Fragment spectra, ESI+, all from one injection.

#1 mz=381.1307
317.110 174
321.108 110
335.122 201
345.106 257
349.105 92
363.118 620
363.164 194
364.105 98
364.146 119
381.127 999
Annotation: Neutral losses: NH3 to 364.105, CH4O to 349.105. Elutes at 2.0 min.

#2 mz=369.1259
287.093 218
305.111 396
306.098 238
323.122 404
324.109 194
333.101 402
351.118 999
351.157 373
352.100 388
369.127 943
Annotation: Likely metal adduct ion. Estimated probability 0.52. Elutes at 2.1 min.

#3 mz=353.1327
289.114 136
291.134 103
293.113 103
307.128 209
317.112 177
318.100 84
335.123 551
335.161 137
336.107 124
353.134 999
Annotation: Probably not a sample metabolite as such: calcium adduct ion, CaC11H27N3O5S+. Estimated probability 0.66. Elutes at 2.1 min.

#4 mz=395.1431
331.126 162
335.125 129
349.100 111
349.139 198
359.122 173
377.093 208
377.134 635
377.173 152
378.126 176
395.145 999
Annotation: Neutral losses: H2O to 377.134, 2 H2O to 359.122, CH2O2 to 349.139, CH2O2 + H2O to 331.126. Elutes at 2.1 min.

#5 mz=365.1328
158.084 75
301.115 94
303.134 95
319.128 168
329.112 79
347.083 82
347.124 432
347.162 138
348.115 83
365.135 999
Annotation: Best ion formula, uncertain: C17H21N2O7+. Estimated probability 0.65. Elutes at 2.1 min.
Assigned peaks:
  365.135 C17H21N2O7+ (precursor)
  347.124 C17H19N2O6+
  329.112 C17H17N2O5+
  319.128 C16H19N2O5+
  303.134 C16H19N2O4+
  301.115 C13H19NO7+•
  158.084 C10H10N2+•

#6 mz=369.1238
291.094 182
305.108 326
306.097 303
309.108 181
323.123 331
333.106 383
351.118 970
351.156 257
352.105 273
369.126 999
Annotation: Neutral losses: CH2O2 + H2O to 305.108. Elutes at 2.1 min.

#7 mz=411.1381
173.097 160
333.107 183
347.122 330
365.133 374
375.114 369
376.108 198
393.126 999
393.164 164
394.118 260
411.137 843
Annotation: Neutral losses: CH2O2 to 365.133, CH2O2 + H2O to 347.122. Elutes at 2.1 min.

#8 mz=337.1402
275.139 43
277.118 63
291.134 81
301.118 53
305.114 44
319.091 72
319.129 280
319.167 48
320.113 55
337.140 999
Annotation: Best ion formula, uncertain: C16H21N2O6+. Estimated probability 0.85. Elutes at 2.1 min.
Assigned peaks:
  337.140 C16H21N2O6+ (precursor)
  320.113 C16H18NO6+
  319.129 C16H19N2O5+
  305.114 C15H17N2O5+
  301.118 C16H17N2O4+
  291.134 C15H19N2O4+
  277.118 C14H17N2O4+
  275.139 C15H19N2O3+

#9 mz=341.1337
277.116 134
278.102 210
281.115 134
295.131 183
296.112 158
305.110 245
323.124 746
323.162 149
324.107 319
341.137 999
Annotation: Neutral losses: NH3 to 324.107, H2O to 323.124, CH3NO to 296.112. Elutes at 2.1 min.

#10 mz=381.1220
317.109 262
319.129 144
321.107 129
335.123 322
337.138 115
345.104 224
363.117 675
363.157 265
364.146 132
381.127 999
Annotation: Not annotated. Elutes at 2.1 min.

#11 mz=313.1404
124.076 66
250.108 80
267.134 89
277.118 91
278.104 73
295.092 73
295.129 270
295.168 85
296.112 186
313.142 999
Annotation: Neutral losses: H2O + NH3 to 278.104, CH2O2 to 267.134. Fragments with one fitting formula: 124.076 C7H10NO+. Elutes at 2.1 min.

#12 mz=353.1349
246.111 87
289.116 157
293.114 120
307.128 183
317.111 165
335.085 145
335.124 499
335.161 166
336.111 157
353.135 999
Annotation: Best ion formula, uncertain: C16H21N2O7+. A better scan would help confirm this. Estimated probability 0.89. Elutes at 2.1 min.
Assigned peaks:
  353.135 C16H21N2O7+ (precursor)
  335.124 C16H19N2O6+
  307.128 C15H19N2O5+
  293.114 C14H17N2O5+
  289.116 C12H19NO7+•

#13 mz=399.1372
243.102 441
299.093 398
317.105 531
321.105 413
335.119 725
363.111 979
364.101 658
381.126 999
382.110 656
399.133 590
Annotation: Neutral losses: NH3 to 382.110, H2O to 381.126, H2O + NH3 to 364.101. Elutes at 2.1 min.

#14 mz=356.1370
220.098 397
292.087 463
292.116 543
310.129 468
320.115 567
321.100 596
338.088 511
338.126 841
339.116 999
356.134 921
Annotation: Neutral losses: H2O to 338.126, H2O + NH3 to 321.100, 2 H2O to 320.115. Elutes at 2.1 min.

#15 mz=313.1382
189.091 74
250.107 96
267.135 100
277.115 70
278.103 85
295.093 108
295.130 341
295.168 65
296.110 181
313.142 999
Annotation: No confident match or formula. Elutes at 2.1 min.

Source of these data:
Source given for the study: environmental samples
MS platform: Q Exactive
Study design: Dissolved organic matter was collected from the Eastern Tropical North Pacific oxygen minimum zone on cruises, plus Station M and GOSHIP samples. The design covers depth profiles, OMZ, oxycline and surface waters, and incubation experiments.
Sample metadata: method: C18 reverse phase, Q Exactive, positive ESI; setting: Station M; extract: solid phase extraction (PPL), methanol; material: dissolved organic matter from seawater (PPL extract)
Data set: Lab ETNP 2017 and 2018
